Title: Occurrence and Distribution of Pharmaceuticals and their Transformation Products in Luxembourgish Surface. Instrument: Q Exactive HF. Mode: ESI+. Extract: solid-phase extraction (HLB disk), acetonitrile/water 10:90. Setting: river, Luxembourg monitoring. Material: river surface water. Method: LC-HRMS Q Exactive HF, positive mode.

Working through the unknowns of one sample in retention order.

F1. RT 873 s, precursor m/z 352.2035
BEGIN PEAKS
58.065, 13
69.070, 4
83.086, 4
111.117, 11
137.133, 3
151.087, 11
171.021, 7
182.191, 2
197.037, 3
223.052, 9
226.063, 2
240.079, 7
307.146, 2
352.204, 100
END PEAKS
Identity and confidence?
Mass differences fit C2H7N to 307.146. By mass alone: 151.087 C8H11N2O+, 137.133 C10H17+, 111.117 C8H15+, 83.086 C6H11+, 69.070 C5H9+, 58.065 C3H8N+. No formula scored well. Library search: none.

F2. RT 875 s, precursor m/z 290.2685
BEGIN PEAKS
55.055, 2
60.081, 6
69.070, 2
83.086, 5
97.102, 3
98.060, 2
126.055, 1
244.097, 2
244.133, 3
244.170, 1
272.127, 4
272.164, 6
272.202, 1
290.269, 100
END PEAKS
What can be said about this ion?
By mass alone: 83.086 C6H11+, 69.070 C5H9+, 60.081 C3H10N+, 55.055 C4H7+. No formula scored well. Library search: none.

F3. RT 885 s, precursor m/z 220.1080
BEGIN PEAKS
69.034, 1
87.044, 2 <C4H7O2+ (C7H7N3 lost)>
106.065, 1
134.071, 39 <C7H8N3+ (C4H6O2 lost)>
136.076, 1
160.013, 1
160.120, 2
174.092, 3
174.136, 1
202.086, 1
202.096, 2
202.123, 1
202.132, 1
220.108, 100 <C11H14N3O2+ (precursor)>
END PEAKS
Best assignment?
Ion C11H14N3O2+, likely [M+H]+ of C11H13N3O2; structure open.

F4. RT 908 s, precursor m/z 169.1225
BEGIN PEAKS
81.070, 38 <C6H9+ (C4H8O2 lost)>
95.086, 35 <C7H11+ (C3H6O2 lost)>
104.964, 26
109.065, 51 <C7H9O+ (C3H8O lost)>
109.101, 57 <C8H13+ (C2H4O2 lost)>
122.941, 31
123.081, 58 <C8H11O+ (C2H6O lost)>
123.117, 38 <C9H15+ (CH2O2 lost)>
141.070, 45
141.091, 25 <C8H13O2+ (C2H4 lost)>
151.076, 38
151.112, 32 <C10H15O+ (H2O lost)>
154.078, 32
169.123, 100 <C10H17O2+ (precursor)>
END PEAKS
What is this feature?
Ion C10H17O2+, likely [M+H]+ of C10H16O2; structure open.
Ranked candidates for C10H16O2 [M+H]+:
Geranic acid, CC(C)=CCCC(C)=CC(=O)O (0.08)
jasmolactone, CC=CCCC1CCCC(=O)O1 (0.08)
UNII-X12NB2ST6R, CCC=CCCC1CCC(=O)O1 (0.05)
1,2-campholide, CC12CCC(CC(=O)O1)C2(C)C (0.05)
something else (0.74)

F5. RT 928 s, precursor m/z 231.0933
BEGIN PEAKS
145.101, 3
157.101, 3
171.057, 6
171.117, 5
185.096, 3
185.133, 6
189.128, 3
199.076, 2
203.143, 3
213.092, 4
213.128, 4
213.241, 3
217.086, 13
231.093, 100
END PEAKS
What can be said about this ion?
By mass alone: 171.117 C13H15+, 157.101 C12H13+, 145.101 C11H13+. No formula scored well. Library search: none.

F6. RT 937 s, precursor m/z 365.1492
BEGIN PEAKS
59.049, 6 <C3H7O+>
107.049, 8 <C7H7O+>
115.076, 4 <C6H11O2+>
180.102, 3
187.087, 10 <C11H11N2O+ (C10H10O3 lost)>
227.082, 3
229.097, 14 <C13H13N2O2+ (C8H8O2 lost)>
241.097, 5 <C14H13N2O2+ (C7H8O2 lost)>
253.097, 8 <C15H13N2O2+ (C6H8O2 lost)>
277.134, 14 <C18H17N2O+ (C3H4O3 lost)>
283.170, 3
305.129, 39 <C19H17N2O2+ (C2H4O2 lost)>
319.144, 5 <C20H19N2O2+ (CH2O2 lost)>
347.139, 100 <C21H19N2O3+ (H2O lost)>
END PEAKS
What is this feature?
Ion C21H21N2O4+, likely [M+H]+ of C21H20N2O4; structure open.

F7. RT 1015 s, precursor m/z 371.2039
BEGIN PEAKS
73.047, 1
91.058, 2
95.086, 1 <C7H11+>
285.010, 1
307.170, 1
313.199, 10 <C15H30NaO5+ (C2H2O2 lost)>
325.180, 1
325.217, 1
329.157, 6 <C14H26NaO7+ (C3H6 lost)>
335.201, 1
339.160, 1
353.175, 4
353.213, 2
371.205, 100 <C17H32NaO7+ (precursor)>
END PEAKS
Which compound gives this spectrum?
Ion C17H32NaO7+, likely [M+Na]+ of C17H32O7; structure open. This ion alone may not settle the call.

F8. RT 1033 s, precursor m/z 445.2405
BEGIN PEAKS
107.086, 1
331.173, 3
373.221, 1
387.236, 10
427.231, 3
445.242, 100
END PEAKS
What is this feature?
Mass differences fit H2O to 427.231. Ranked ion formulas (unconfirmed): C26H37O4S+ (score 0.51, explains 100%); C20H38NaO9+ (score 0.49, explains 100%). If C26H37O4S+: peaks explained: 427.231 C26H35O3S+, 387.236 C24H35O2S+, 373.221 C23H33O2S+, 331.173 C20H27O2S+, 107.086 C8H11+. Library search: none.
